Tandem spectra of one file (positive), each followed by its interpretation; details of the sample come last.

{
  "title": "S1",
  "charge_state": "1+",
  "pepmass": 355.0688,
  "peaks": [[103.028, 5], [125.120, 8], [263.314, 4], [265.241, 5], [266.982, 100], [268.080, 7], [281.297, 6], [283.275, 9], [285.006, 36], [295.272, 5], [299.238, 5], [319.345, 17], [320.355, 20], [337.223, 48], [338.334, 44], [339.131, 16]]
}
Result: Likely siloxane background ion. This scan alone may not settle the call. Confidence 0.93. It comes off at 21.1 min.

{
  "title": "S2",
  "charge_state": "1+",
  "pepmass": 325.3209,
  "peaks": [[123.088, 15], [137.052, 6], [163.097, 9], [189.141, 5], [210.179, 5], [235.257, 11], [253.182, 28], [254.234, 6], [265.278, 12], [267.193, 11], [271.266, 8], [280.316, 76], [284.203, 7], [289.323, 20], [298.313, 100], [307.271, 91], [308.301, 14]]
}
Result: Ion formula probably C20H41N2O+. This scan alone may not settle the call. It comes off at 21.1 min.

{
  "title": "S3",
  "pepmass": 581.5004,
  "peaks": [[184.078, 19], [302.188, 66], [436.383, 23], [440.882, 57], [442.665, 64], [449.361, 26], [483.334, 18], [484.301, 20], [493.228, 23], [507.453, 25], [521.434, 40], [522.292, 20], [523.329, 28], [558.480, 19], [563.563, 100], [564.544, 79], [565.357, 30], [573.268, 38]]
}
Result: Ion formula probably C36H66N2NaO2+. This ion alone may not settle the call. It comes off at 21.2 min.

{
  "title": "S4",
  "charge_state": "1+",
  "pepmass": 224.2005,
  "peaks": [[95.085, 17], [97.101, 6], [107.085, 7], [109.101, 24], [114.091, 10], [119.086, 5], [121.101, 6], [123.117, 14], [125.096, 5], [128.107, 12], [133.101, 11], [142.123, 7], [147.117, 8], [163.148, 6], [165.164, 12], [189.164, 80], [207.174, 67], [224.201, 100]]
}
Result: A weak lead: FA 14:2 amide, C14H25NO, [M+H]+. Confidence 0.75. It comes off at 21.2 min.
Fragment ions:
- 224.201: precursor
- 207.174: C14H23O+
- 189.164: C14H21+
- 165.164: C12H21+
- 163.148: C12H19+
- 147.117: C11H15+
- 142.123: C8H16NO+
- 128.107: C7H14NO+
- 125.096: C8H13O+
- 123.117: C9H15+
- 121.101: C9H13+
- 119.086: C9H11+
- 114.091: C6H12NO+
- 109.101: C8H13+
- 107.085: C8H11+
- 97.101: C7H13+
- 95.085: C7H11+

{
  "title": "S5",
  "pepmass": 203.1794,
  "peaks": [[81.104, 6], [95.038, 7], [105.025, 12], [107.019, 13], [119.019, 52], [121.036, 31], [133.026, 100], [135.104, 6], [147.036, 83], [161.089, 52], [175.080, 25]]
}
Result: The ion is C15H23+. This scan alone may not settle the call. Some main peaks are unassigned, so the spectrum may be mixed. It comes off at 21.4 min.

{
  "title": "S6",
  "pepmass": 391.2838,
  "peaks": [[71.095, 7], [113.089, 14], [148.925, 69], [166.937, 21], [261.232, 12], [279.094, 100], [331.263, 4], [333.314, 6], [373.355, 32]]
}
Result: Ion formula probably C24H39O4+. Some main peaks are unassigned, so the spectrum may be mixed. It comes off at 21.6 min.

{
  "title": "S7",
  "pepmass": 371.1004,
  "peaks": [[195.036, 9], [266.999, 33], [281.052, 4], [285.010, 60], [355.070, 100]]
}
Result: Likely siloxane background ion. Confidence 0.95. It comes off at 21.6 min.

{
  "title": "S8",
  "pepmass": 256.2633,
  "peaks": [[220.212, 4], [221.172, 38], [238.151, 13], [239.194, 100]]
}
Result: Ion formula probably C16H34NO+. Some main peaks are unassigned, so the spectrum may be mixed. It comes off at 21.8 min.

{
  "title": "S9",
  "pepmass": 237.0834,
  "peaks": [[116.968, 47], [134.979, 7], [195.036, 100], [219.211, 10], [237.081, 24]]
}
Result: Probably not a sample metabolite as such: calcium adduct ion, CaC8H21O3S+. Confidence 0.93. It comes off at 21.9 min.

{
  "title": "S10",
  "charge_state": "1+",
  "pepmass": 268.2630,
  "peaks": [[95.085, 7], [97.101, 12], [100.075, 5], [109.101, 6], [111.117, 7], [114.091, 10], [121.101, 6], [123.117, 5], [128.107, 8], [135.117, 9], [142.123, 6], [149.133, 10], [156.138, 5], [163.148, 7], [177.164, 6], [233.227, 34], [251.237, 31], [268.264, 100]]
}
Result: Probably FA 17:1 amide, C17H33NO, as [M+H]+. Confidence 0.81. It comes off at 21.9 min.
Fragment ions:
- 268.264: precursor
- 251.237: C17H31O+
- 233.227: C17H29+
- 156.138: C9H18NO+
- 142.123: C8H16NO+
- 135.117: C10H15+
- 128.107: C7H14NO+
- 123.117: C9H15+
- 121.101: C9H13+
- 114.091: C6H12NO+
- 111.117: C8H15+
- 109.101: C8H13+
- 100.075: C5H10NO+
- 97.101: C7H13+
- 95.085: C7H11+

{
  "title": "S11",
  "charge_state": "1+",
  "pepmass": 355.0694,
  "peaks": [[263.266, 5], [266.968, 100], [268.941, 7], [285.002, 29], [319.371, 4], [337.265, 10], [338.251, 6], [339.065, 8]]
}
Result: Likely siloxane background ion. This scan alone may not settle the call. Confidence 0.93. It comes off at 22.1 min.

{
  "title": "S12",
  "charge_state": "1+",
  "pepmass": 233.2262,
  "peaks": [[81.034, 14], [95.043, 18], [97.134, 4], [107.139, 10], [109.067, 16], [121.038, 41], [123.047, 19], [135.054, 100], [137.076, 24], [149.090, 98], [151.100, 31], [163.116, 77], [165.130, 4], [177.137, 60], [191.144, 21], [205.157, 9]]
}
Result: The ion is C17H29+. This scan alone may not settle the call. Some main peaks are unassigned, so the spectrum may be mixed. It comes off at 22.1 min.

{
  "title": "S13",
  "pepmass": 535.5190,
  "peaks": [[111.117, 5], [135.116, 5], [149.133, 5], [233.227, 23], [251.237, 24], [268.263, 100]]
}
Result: Ion formula probably C34H67N2O2+. Confidence 0.81. It comes off at 22.1 min.
Fragment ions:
- 268.263: C17H34NO+
- 251.237: C17H31O+
- 233.227: C17H29+
- 149.133: C11H17+
- 135.116: C10H15+
- 111.117: C8H15+

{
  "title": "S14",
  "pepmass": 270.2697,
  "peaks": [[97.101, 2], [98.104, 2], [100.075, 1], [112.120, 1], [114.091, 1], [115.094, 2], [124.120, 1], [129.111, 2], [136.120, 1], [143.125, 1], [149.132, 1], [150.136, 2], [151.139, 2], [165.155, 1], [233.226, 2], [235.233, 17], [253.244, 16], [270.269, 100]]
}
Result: Losses from the precursor: NH3 to 253.244, H2O + NH3 to 235.233. Formula: undetermined. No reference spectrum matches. It comes off at 22.2 min.

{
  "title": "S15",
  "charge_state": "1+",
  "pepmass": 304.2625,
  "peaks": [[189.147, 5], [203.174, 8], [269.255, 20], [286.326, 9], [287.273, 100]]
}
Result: The ion is C20H34NO+. This scan alone may not settle the call. Some main peaks are unassigned, so the spectrum may be mixed. It comes off at 22.2 min.

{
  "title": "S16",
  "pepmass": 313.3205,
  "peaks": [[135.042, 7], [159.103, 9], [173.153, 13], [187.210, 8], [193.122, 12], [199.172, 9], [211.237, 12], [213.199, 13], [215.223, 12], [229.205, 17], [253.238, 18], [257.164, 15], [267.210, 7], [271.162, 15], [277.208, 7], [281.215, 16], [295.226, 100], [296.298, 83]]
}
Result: Ion formula probably C19H41N2O+. This scan alone may not settle the call. Some main peaks are unassigned, so the spectrum may be mixed. It comes off at 22.3 min.

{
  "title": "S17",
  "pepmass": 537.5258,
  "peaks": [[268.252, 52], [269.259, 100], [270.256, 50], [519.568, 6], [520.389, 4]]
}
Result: Ion formula probably C34H67N2O2+. The selected precursor is its M+2 isotope peak. Confidence 0.52. It comes off at 22.4 min.

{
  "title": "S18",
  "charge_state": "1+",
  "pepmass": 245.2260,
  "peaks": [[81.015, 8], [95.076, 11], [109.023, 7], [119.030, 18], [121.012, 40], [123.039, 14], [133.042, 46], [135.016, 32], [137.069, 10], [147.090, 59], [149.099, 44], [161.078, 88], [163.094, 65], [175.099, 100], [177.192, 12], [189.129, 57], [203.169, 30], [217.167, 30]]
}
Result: Ion formula probably C18H29+. This ion alone may not settle the call. Some main peaks are unassigned, so the spectrum may be mixed. It comes off at 22.4 min.

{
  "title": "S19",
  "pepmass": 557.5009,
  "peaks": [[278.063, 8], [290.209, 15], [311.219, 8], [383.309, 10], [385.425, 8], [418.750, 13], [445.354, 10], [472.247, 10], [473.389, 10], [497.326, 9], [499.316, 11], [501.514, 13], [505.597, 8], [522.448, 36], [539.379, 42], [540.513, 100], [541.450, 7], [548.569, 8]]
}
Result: Ion formula probably C34H66N2NaO2+. This ion alone may not settle the call. Some main peaks are unassigned, so the spectrum may be mixed. It comes off at 22.5 min.

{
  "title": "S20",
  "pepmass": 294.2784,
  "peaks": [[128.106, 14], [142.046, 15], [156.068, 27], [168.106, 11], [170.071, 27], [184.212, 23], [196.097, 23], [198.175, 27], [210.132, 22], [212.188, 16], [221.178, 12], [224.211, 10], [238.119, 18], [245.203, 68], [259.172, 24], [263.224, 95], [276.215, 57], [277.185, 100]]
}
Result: The ion is C19H36NO+. This scan alone may not settle the call. Some main peaks are unassigned, so the spectrum may be mixed. It comes off at 22.5 min.

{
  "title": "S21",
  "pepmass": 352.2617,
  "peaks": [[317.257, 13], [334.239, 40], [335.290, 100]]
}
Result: Ion formula probably C22H35NNaO+. This ion alone may not settle the call. It comes off at 22.5 min.

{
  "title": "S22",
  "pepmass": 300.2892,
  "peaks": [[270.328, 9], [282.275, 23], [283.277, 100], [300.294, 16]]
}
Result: The ion is C18H38NO2+. Some main peaks are unassigned, so the spectrum may be mixed. It comes off at 22.6 min.

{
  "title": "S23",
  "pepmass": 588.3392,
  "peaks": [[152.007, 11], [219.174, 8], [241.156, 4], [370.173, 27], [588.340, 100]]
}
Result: [M+Na]+ of C33H47N3O5, probably CC(C)(C)c1cc(Cn2c(=O)[nH]c(=O)n(Cc3cc(C(C)(C)C)c(O)c(C(C)(C)C)c3)c2=O)cc(C(C)(C)C)c1O. Likely class: Benzene and substituted derivatives. Confidence 0.75. It comes off at 22.6 min.
Ranked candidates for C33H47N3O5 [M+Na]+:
- CC(C)(C)c1cc(Cn2c(=O)[nH]c(=O)n(Cc3cc(C(C)(C)C)c(O)c(C(C)(C)C)c3)c2=O)cc(C(C)(C)C)c1O 0.75
- none of these 0.25
Fragment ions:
- 588.340: precursor
- 370.173: C18H25N3NaO4+
- 241.156: C15H22NaO+
- 219.174: C15H23O+ (piece *Cc1cc(C(C)(C)C)c(O)c(C(C)(C)C)c1)
- 152.007: C3H3N3NaO3+

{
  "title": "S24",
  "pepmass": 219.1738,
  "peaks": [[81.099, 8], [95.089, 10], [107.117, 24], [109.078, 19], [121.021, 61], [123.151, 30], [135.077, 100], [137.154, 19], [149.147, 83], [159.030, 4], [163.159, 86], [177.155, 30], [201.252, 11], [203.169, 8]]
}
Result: Ion formula probably C15H23O+. This scan alone may not settle the call. Some main peaks are unassigned, so the spectrum may be mixed. It comes off at 22.6 min.

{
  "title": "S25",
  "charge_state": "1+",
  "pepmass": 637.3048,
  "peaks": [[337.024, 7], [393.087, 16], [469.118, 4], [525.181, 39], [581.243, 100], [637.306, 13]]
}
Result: Ion formula probably C33H51O8P2+. This ion alone may not settle the call. Confidence 0.71. It comes off at 22.7 min.
Fragment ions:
- 637.306: precursor
- 581.243: C29H43O8P2+
- 525.181: C25H35O8P2+
- 469.118: C21H27O8P2+
- 393.087: C15H23O8P2+
- 337.024: C11H15O8P2+

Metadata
Sample origin: Homo sapiens
MS platform: LTQ Orbitrap Velos
Preparation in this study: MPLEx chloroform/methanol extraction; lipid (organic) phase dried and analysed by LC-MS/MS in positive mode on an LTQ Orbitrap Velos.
Run details: treatment: MERS-CoV delta35 mutant infection; method: lipidomics, positive mode; time: 7 hours; material: Calu-3 2B4 cells
Title: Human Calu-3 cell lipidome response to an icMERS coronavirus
